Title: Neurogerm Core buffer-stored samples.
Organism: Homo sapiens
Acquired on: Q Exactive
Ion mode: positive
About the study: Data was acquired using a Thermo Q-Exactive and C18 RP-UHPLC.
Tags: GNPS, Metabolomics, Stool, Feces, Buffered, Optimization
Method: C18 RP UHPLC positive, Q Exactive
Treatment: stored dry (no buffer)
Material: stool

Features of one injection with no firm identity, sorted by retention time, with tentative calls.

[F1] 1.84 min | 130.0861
strong (>30%): 84.0809 [C5H10N+] 87.0041 130.0863 [C6H12NO2+ (precursor)]
medium (5-30%): 96.0093 97.0076 113.9637
weak (<5%): 60.0560 77.9989 84.0445 85.0842 88.9525 107.9503 120.0236 125.9610
Annotation: Likely formula C6H11NO2 ([M+H]+, ion C6H12NO2+).

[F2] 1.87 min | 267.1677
strong (>30%): 191.0701 267.1684 [C12H24N2NaO3+ (precursor)]
medium (5-30%): 56.0499 [C3H6N+] 70.0653 [C4H8N+] 72.0810 [C4H10N+] 74.0603 [C3H8NO+] 84.0808 [C5H10N+] 86.0965 [C5H12N+] 98.0964 [C6H12N+] 116.1069 [C6H14NO+] 120.0806 [C8H10N+] 129.1022 [C6H13N2O+] 136.0753 [C8H10NO+] 145.0649 [C10H9O+] 154.0839 [C6H13NNaO2+] 165.0541 166.0862 [C9H12NO2+] 208.0962 226.1070
weak (<5%): 95.0852 [C7H11+] 107.0491 [C7H7O+] 110.0711 116.0704 [C5H10NO2+] 130.0864 [C6H12NO2+] 153.1013 [C8H13N2O+] 164.0699 221.1275 250.1431
Annotation: Likely formula C12H24N2O3 ([M+Na]+, ion C12H24N2NaO3+). Likely class: Carboxylic acids and derivatives. Another ion of the same compound would help confirm this.

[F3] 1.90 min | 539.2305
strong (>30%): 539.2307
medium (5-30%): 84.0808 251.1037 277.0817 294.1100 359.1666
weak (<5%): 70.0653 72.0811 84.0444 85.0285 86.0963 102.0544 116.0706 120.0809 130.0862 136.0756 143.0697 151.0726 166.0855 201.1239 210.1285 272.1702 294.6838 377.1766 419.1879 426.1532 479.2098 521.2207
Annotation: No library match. Formula: undetermined. Losses from the precursor: H2O to 521.2207, C2H4O2 to 479.2098, C6H12O6 to 359.1666. By mass alone: 120.0809 C8H10N+, 116.0706 C5H10NO2+, 102.0544 C4H8NO2+, 86.0963 C5H12N+, 85.0285 C4H5O2+, 84.0808 C5H10N+, 84.0444 C4H6NO+, 72.0811 C4H10N+, 70.0653 C4H8N+.

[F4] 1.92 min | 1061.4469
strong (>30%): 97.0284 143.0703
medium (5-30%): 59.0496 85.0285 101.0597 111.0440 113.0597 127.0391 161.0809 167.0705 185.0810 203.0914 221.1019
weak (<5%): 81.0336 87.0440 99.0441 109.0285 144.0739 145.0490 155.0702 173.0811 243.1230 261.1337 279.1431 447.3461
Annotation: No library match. Formula: undetermined. By mass alone: 127.0391 C6H7O3+, 85.0285 C4H5O2+, 59.0496 C3H7O+.

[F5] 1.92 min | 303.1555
strong (>30%): 151.0727 189.0883 [C8H9N6+]
medium (5-30%): 79.0544 [C6H7+] 207.0989 [C8H11N6O+] 247.1300 [C11H15N6O+] 303.1557 [C14H19N6O2+ (precursor)]
weak (<5%): 190.0918 285.1452
Annotation: Likely formula C14H18N6O2 ([M+H]+, ion C14H19N6O2+). Likely class: Nucleoside and nucleotide analogues.

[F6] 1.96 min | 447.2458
strong (>30%): 72.0810 [C4H10N+] 84.0809 [C5H10N+] 86.0965 [C5H12N+]
medium (5-30%): 70.0653 [C4H8N+] 74.0604 [C3H8NO+] 84.0445 [C4H6NO+] 102.0550 [C4H8NO2+] 116.0706 [C5H10NO2+] 120.0806 [C8H10N+] 129.1020 [C6H13N2O+] 130.0862 [C6H12NO2+] 132.1018 [C6H14NO2+] 136.0759 [C8H10NO+] 173.1285 [C8H17N2O2+] 187.1076 [C8H15N2O3+] 201.1233 [C9H17N2O3+] 215.1034 [C9H15N2O4+] 215.1391 [C10H19N2O3+] 219.1342 [C9H19N2O4+] 229.1183 [C10H17N2O4+] 233.1494 [C10H21N2O4+]
weak (<5%): 60.0447 [C2H6NO+] 110.0713 [C5H8N3+] 128.0708 159.0770 171.1125 189.0867 330.1643 [C14H24N3O6+]
Annotation: Likely formula C19H34N4O8 ([M+H]+, ion C19H35N4O8+).

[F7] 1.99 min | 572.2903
strong (>30%): 70.0654 [C4H8N+] 143.0701 [C7H11O3+] 258.1328 [C12H20NO5+] 268.1543 [C14H22NO4+] 276.1437 [C12H22NO6+]
medium (5-30%): 59.0496 [C3H7O+] 72.0810 [C4H10N+] 84.0809 [C5H10N+] 85.0285 [C4H5O2+] 86.0965 [C5H12N+] 101.0597 [C5H9O2+] 116.0705 [C5H10NO2+] 127.0388 [C6H7O3+] 129.1023 132.1019 [C6H14NO2+] 210.1123 [C11H16NO3+] 229.1546 230.1389 [C11H20NO4+] 245.1126 248.1493 [C11H22NO5+] 277.1474 310.1730
weak (<5%): 88.0393 130.0862 144.1021 161.0811 164.1074 269.1578
Annotation: Likely formula C24H45NO14 ([M+H]+, ion C24H46NO14+).

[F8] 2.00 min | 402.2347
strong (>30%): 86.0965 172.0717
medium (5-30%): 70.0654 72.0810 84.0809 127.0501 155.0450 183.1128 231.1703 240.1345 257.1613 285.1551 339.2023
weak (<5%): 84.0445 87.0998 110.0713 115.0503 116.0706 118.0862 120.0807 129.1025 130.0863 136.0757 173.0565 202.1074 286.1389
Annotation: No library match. Formula: undetermined. By mass alone: 155.0450 C6H7N2O3+, 127.0501 C5H7N2O2+, 86.0965 C5H12N+, 84.0809 C5H10N+, 72.0810 C4H10N+, 70.0654 C4H8N+.

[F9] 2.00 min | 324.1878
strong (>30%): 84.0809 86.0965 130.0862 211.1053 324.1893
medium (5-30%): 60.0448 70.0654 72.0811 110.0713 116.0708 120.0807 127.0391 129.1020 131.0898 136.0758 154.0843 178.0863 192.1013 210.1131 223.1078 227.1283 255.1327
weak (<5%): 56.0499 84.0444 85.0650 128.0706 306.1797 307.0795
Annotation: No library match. Formula: undetermined. By mass alone: 127.0391 C6H7O3+, 120.0807 C8H10N+, 116.0708 C5H10NO2+, 86.0965 C5H12N+, 84.0809 C5H10N+, 72.0811 C4H10N+, 70.0654 C4H8N+, 60.0448 C2H6NO+.

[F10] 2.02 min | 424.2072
strong (>30%): 70.0654 [C4H8N+] 84.0808 [C5H10N+] 86.0965 [C5H12N+] 136.0758 [C8H10NO+] 165.0546 [C9H9O3+] 182.0811 [C9H12NO3+] 197.1286 [C10H17N2O2+] 215.1392 [C10H19N2O3+]
medium (5-30%): 72.0810 [C4H10N+] 84.0444 [C4H6NO+] 88.0393 [C3H6NO2+] 102.0549 [C4H8NO2+] 110.0710 [C5H8N3+] 116.0704 [C5H10NO2+] 120.0807 [C8H10N+] 129.0659 [C5H9N2O2+] 129.1022 [C6H13N2O+] 130.0497 [C5H8NO3+] 130.0865 [C6H12NO2+] 151.0727 157.1331 [C8H17N2O+] 170.1181 [C9H16NO2+] 225.1236 [C11H17N2O3+] 243.1337 [C11H19N2O4+] 325.1463
weak (<5%): 74.0603 82.0652 212.0639
Annotation: Tentatively Glu-Leu-Tyr, CC(C)CC(NC(=O)C(N)CCC(=O)O)C(=O)NC(Cc1ccc(O)cc1)C(=O)O or a related isomer (C20H29N3O7, [M+H]+).
Ranked candidates for C20H29N3O7 [M+H]+: Glu-Leu-Tyr, CC(C)CC(NC(=O)C(N)CCC(=O)O)C(=O)NC(Cc1ccc(O)cc1)C(=O)O 0.07 | Leu-Glu-Tyr, CC(C)CC(N)C(=O)NC(CCC(=O)O)C(=O)NC(Cc1ccc(O)cc1)C(=O)O 0.05 | Glu-Ile-Tyr, CCC(C)C(NC(=O)C(N)CCC(=O)O)C(=O)NC(Cc1ccc(O)cc1)C(=O)O 0.04 | Ile-Glu-Tyr, CCC(C)C(N)C(=O)NC(CCC(=O)O)C(=O)NC(Cc1ccc(O)cc1)C(=O)O 0.03 | none of these 0.81

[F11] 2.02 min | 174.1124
strong (>30%): 90.0549 [C3H8NO2+] 156.1020 [C8H14NO2+]
medium (5-30%): 57.0703 [C4H9+] 69.0702 [C5H9+] 72.0810 [C4H10N+] 85.0649 [C5H9O+] 95.0855 [C7H11+] 97.0648 [C6H9O+] 138.0912 [C8H12NO+]
weak (<5%): 110.0600 110.0963 118.0862 126.0913 128.1068 139.0752 [C8H11O2+] 157.1055 174.1129 [C8H16NO3+ (precursor)]
Annotation: Likely formula C8H15NO3 ([M+H]+, ion C8H16NO3+). Likely class: Carboxylic acids and derivatives. A better scan would help confirm this.
Ranked candidates for C8H15NO3 [M+H]+: isovalerylalanine, CC(C)CC(=O)NC(C)C(=O)O 0.11 | 2-(pentanoylamino)propanoic acid, CCCCC(=O)NC(C)C(=O)O (in silico) 0.03 | none of these 0.86

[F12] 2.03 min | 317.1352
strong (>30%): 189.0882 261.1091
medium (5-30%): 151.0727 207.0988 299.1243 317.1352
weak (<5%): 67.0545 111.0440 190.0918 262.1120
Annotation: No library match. Candidate ion formulas, none certain: C16H22NaO5+ (84% of fragment height). Losses from the precursor: H2O to 299.1243.

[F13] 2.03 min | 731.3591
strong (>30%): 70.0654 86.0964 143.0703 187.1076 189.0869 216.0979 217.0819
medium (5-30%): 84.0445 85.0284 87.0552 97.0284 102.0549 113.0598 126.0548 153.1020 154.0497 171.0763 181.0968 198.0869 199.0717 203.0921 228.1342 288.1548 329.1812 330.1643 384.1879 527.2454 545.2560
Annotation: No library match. Formula: undetermined. By mass alone: 171.0763 C7H11N2O3+, 102.0549 C4H8NO2+, 87.0552 C3H7N2O+, 86.0964 C5H12N+, 85.0284 C4H5O2+, 84.0445 C4H6NO+, 70.0654 C4H8N+.

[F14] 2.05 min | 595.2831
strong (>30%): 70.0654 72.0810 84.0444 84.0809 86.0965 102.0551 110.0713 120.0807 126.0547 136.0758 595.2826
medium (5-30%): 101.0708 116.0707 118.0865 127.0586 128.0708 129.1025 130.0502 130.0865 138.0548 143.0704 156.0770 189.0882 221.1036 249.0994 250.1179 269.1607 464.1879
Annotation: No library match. Formula: undetermined. By mass alone: 143.0704 C7H11O3+, 136.0758 C8H10NO+, 130.0865 C6H12NO2+, 130.0502 C5H8NO3+, 129.1025 C6H13N2O+, 128.0708 C6H10NO2+, 120.0807 C8H10N+, 118.0865 C5H12NO2+, 116.0707 C5H10NO2+, 102.0551 C4H8NO2+, 101.0708 C4H9N2O+, 86.0965 C5H12N+, 84.0809 C5H10N+, 84.0444 C4H6NO+, 72.0810 C4H10N+, 70.0654 C4H8N+.

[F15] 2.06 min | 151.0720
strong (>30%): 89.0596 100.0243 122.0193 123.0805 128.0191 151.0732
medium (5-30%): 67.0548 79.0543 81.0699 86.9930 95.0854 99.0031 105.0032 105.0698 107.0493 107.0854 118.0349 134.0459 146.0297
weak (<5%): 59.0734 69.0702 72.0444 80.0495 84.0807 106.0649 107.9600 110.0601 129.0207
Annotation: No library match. Formula: undetermined. By mass alone: 106.0649 C7H8N+, 95.0854 C7H11+, 89.0596 C4H9O2+, 84.0807 C5H10N+, 81.0699 C6H9+, 72.0444 C3H6NO+, 69.0702 C5H9+, 67.0548 C5H7+.
